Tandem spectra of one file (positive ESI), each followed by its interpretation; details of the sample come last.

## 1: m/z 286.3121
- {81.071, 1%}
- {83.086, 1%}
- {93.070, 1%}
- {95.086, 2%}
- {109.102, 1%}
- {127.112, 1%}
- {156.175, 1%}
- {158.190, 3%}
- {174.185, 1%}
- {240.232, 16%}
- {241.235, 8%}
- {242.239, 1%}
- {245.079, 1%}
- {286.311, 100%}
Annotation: Best ion formula, uncertain: C18H40NO+. Elutes at 4.5 min.

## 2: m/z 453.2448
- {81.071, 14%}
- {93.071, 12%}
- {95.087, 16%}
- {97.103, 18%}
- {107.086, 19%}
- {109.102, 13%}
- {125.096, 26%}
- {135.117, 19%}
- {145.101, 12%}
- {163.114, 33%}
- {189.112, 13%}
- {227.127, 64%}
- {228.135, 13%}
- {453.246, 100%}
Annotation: The ion at 227.127 would be the monomer if this is a proton-bound dimer. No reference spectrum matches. No formula scored well. Small ions: 145.101 C11H13+, 135.117 C10H15+, 109.102 C8H13+, 107.086 C8H11+. Elutes at 4.5 min.

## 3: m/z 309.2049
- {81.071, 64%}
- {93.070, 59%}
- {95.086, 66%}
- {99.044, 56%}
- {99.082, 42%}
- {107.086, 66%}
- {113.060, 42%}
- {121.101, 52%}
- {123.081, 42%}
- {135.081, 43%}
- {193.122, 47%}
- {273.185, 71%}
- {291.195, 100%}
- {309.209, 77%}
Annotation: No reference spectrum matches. No formula scored well. Losses from the precursor: H2O to 291.195, 2 H2O to 273.185. Small ions: 135.081 C9H11O+, 121.101 C9H13+, 113.060 C6H9O2+, 107.086 C8H11+, 99.044 C5H7O2+, 95.086 C7H11+, 93.070 C7H9+. Elutes at 4.5 min.

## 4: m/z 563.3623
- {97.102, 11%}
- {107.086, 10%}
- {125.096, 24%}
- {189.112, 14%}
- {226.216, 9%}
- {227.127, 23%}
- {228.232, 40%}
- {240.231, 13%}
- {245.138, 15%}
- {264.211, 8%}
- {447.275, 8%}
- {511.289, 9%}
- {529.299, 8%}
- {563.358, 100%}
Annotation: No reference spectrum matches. Formula candidates: C30H51N4O4S+ (83% of fragment height). Small ions: 107.086 C8H11+, 97.102 C7H13+. Elutes at 4.5 min.

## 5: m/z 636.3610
- {95.086, 18%} <C7H11+>
- {97.102, 35%} <C7H13+>
- {107.086, 18%} <C8H11+>
- {123.080, 31%}
- {125.096, 64%}
- {151.075, 37%} <C9H11O2+>
- {189.112, 60%} <C9H17O4+>
- {227.127, 100%} <C12H19O4+>
- {245.138, 33%} <C12H21O5+>
- {397.221, 17%} <C21H33O7+>
- {413.217, 36%} <C21H33O8+>
- {415.232, 30%} <C21H35O8+>
- {431.228, 23%} <C21H35O9+>
- {583.310, 16%} <C30H47O11+ (2 H2O + NH3 lost)>
Annotation: Best ion formula, uncertain: C30H54NO13+. Elutes at 4.4 min.

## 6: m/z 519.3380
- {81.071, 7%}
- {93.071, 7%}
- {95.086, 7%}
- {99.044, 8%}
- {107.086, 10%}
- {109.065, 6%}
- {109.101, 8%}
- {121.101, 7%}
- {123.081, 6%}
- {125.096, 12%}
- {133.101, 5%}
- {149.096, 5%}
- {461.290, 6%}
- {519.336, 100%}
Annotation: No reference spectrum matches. Formula candidates: C24H47N4O8+ (91% of fragment height). Small ions: 149.096 C10H13O+, 133.101 C10H13+, 121.101 C9H13+, 109.101 C8H13+, 109.065 C7H9O+, 107.086 C8H11+, 99.044 C5H7O2+, 95.086 C7H11+, 93.071 C7H9+, 81.071 C6H9+. Elutes at 4.5 min.

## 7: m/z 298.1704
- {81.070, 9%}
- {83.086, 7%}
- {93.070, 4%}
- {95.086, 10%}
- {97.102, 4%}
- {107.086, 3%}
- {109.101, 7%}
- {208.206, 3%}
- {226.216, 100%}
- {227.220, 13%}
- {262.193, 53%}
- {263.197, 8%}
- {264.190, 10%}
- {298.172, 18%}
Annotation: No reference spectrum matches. No formula scored well. Small ions: 95.086 C7H11+, 83.086 C6H11+, 81.070 C6H9+. Elutes at 4.5 min.

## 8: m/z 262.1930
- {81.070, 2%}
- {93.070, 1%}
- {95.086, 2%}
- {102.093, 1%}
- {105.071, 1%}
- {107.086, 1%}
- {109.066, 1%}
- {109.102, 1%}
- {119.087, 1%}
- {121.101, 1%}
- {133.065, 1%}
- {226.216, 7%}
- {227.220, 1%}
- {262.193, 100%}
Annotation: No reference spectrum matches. No formula scored well. Losses from the precursor: HCl to 226.216. Small ions: 121.101 C9H13+, 109.102 C8H13+, 107.086 C8H11+, 95.086 C7H11+, 93.070 C7H9+, 81.070 C6H9+. Elutes at 4.4 min.

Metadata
Source given for the study: environmental samples
Acquired on: Q Exactive
Preparation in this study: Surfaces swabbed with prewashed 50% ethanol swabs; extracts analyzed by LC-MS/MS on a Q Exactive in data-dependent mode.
Extract: 50% ethanol swab
Setting: roommates apartment
Material: surface swab
Project: MS Human Habitat Group 4
Repository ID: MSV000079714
